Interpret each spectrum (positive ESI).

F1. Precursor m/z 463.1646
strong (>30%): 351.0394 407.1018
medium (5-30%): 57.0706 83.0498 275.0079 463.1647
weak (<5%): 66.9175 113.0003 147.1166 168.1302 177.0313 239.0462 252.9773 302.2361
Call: Likely formula C20H32O8P2 ([M+H]+, ion C20H33O8P2+). Retention time: 13.5 min.
Peak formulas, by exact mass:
- 463.1647: C20H33O8P2+ precursor
- 407.1018: C16H25O8P2+ loss of C4H8
- 351.0394: C12H17O8P2+
- 147.1166: C11H15+
- 83.0498: C5H7O+
- 57.0706: C4H9+
Candidates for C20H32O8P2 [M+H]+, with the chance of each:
- COP1(=O)OCC2(CO1)COP(=O)(Oc1ccc(C(C)(C)C)cc1C(C)(C)C)OC2 (in silico) 16%
- not listed 84%

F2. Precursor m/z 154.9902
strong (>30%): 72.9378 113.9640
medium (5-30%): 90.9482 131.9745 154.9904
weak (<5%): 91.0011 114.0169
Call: Likely inorganic or metal-containing ion. Retention time: 13.7 min.

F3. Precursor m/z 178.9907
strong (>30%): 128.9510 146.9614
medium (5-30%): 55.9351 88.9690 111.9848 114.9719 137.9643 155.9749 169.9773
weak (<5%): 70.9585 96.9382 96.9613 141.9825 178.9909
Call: Likely inorganic or metal-containing ion. Retention time: 13.7 min.

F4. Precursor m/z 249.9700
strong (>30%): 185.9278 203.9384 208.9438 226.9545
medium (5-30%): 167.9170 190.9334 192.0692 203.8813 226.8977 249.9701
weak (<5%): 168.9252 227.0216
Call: Likely inorganic or metal-containing ion. Retention time: 13.8 min.

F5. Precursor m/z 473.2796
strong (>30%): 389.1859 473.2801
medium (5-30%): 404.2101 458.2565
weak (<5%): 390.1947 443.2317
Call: Ion formula probably C30H37N2O3+. Retention time: 13.8 min.
Peak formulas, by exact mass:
- 473.2801: C30H37N2O3+ precursor
- 458.2565: C29H34N2O3+•
- 389.1859: C24H25N2O3+ loss of C6H12

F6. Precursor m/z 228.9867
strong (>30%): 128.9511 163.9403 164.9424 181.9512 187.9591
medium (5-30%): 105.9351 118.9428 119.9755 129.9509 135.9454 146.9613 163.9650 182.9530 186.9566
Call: Likely inorganic or metal-containing ion. Retention time: 13.8 min.

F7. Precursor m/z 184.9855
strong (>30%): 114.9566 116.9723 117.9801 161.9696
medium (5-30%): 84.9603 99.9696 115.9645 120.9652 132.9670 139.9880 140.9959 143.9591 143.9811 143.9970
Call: Likely inorganic or metal-containing ion. Retention time: 13.2 min.

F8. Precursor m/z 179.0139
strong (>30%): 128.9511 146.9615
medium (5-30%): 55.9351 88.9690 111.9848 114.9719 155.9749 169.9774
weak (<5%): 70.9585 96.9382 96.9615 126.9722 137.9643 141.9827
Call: Likely inorganic or metal-containing ion. Retention time: 13.5 min.

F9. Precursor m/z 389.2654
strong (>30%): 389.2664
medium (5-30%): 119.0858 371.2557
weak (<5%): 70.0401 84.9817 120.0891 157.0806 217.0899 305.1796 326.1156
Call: Losses from the precursor: H2O to 371.2557. Small ions: 119.0858 C9H11+, 70.0401 C2H4N3+. No formula scored well. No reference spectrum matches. Retention time: 13.7 min.

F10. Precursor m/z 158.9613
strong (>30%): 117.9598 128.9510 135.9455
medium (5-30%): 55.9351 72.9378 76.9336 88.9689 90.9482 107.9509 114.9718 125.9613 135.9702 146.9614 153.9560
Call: Likely inorganic or metal-containing ion. Retention time: 13.2 min.

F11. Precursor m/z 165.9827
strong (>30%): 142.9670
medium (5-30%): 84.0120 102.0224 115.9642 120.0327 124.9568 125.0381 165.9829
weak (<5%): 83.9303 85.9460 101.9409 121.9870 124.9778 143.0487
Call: Likely inorganic or metal-containing ion. A better scan would help confirm this. Retention time: 13.3 min.

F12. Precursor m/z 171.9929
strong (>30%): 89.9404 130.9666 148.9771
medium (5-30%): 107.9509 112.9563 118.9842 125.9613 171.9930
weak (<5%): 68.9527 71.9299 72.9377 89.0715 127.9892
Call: Likely inorganic or metal-containing ion. Retention time: 13.7 min.

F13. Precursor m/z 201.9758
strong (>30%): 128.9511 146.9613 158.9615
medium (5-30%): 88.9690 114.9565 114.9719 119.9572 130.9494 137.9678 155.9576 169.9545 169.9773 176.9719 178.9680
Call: Likely inorganic or metal-containing ion. Retention time: 13.8 min.

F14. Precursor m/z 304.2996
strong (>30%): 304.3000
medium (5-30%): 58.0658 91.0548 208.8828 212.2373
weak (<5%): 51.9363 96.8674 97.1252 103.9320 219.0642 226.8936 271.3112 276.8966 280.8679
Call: Benzododecinium, CCCCCCCCCCCC[N+](C)(C)Cc1ccccc1 or a close isomer (C21H38N, [M]+). Class: Benzene and substituted derivatives. A better scan would help confirm this. Retention time: 13.7 min.
Peak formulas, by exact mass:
- 304.3000: C21H38N+ precursor
- 212.2373: C14H30N+ loss of C7H8
- 91.0548: C7H7+
- 58.0658: C3H8N+
Candidates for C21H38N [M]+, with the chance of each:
- Benzododecinium, CCCCCCCCCCCC[N+](C)(C)Cc1ccccc1 92%
- not listed 8%

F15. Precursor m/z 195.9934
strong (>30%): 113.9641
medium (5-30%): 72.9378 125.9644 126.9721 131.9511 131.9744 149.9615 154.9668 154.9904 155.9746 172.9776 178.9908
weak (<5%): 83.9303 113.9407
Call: Likely inorganic or metal-containing ion. Retention time: 13.6 min.

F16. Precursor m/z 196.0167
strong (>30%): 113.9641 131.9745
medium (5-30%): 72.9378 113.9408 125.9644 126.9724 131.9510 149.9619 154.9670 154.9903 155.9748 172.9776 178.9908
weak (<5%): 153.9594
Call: Likely inorganic or metal-containing ion. Retention time: 13.7 min.

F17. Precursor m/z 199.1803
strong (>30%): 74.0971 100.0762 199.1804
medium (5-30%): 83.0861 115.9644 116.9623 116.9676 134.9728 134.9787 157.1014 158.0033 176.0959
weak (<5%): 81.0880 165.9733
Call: Likely formula C11H22N2O ([M+H]+, ion C11H23N2O+). Class: Organic carbonic acids and derivatives. Retention time: 13.6 min.
Peak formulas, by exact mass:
- 199.1804: C11H23N2O+ precursor
- 100.0762: C5H10NO+ loss of C6H13N
- 83.0861: C6H11+
- 74.0971: C4H12N+
Candidates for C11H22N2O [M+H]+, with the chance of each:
- 3-cyclohexyl-1,1-diethylurea, CCN(CC)C(=O)NC1CCCCC1 19%
- not listed 81%

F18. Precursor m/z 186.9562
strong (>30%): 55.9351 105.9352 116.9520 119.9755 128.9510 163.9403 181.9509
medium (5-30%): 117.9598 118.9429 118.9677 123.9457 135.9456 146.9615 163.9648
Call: Likely inorganic or metal-containing ion. Retention time: 13.5 min.

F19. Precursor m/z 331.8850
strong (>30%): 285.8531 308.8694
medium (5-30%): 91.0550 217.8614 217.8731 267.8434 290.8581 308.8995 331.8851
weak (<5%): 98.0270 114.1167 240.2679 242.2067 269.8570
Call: Likely inorganic or metal-containing ion. Retention time: 13.5 min.

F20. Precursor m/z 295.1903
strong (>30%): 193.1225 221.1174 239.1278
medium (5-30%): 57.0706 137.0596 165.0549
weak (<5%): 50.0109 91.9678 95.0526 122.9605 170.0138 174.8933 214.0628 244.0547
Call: Likely formula C17H26O4 ([M+H]+, ion C17H27O4+). Retention time: 13.3 min.
Peak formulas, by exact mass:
- 239.1278: C13H19O4+ loss of C4H8
- 221.1174: C13H17O3+ loss of C4H10O
- 193.1225: C12H17O2+
- 165.0549: C9H9O3+
- 137.0596: C8H9O2+
- 57.0706: C4H9+

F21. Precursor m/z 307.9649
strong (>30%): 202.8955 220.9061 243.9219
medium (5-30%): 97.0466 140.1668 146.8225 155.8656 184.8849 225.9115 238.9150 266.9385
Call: Likely inorganic or metal-containing ion. Retention time: 13.5 min.

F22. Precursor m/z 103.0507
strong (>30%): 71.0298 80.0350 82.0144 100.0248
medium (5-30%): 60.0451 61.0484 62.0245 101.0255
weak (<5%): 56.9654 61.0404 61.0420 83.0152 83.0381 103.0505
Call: Losses from the precursor: HNCO to 60.0451. Small ions: 60.0451 C2H6NO+. No formula scored well. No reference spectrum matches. Retention time: 13.2 min.

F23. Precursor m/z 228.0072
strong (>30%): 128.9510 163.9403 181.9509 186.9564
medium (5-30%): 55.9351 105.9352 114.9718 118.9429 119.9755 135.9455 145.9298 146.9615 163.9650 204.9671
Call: Likely inorganic or metal-containing ion. Retention time: 13.5 min.

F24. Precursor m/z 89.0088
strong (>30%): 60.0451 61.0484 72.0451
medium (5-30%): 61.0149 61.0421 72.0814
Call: No formula scored well. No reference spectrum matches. Retention time: 13.4 min.

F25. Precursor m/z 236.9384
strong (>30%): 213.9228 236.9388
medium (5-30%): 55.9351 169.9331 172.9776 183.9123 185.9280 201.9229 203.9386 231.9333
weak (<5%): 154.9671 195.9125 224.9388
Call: Likely inorganic or metal-containing ion. Retention time: 13.5 min.

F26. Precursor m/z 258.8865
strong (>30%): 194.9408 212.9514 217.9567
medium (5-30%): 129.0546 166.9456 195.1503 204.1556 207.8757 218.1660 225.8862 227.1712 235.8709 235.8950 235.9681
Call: Likely inorganic or metal-containing ion. Retention time: 13.8 min.

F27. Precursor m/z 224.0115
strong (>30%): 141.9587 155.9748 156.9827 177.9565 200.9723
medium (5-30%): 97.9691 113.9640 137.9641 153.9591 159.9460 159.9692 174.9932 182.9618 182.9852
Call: Likely inorganic or metal-containing ion. Retention time: 13.8 min.

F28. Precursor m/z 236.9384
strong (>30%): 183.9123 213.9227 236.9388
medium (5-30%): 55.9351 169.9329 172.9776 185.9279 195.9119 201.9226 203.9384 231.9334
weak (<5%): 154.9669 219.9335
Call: Likely inorganic or metal-containing ion. Retention time: 13.2 min.

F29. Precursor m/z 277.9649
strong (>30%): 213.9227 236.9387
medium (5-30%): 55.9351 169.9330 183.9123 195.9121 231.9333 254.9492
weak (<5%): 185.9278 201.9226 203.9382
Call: Likely inorganic or metal-containing ion. Retention time: 13.6 min.

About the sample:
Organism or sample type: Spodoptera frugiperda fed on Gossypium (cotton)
Mass spectrometer: Q Exactive
Preparation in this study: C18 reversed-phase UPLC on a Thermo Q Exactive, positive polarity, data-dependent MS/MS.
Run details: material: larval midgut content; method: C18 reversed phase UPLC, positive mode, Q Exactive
Study: Massive Cotton pos gutcontent faeces
Accession: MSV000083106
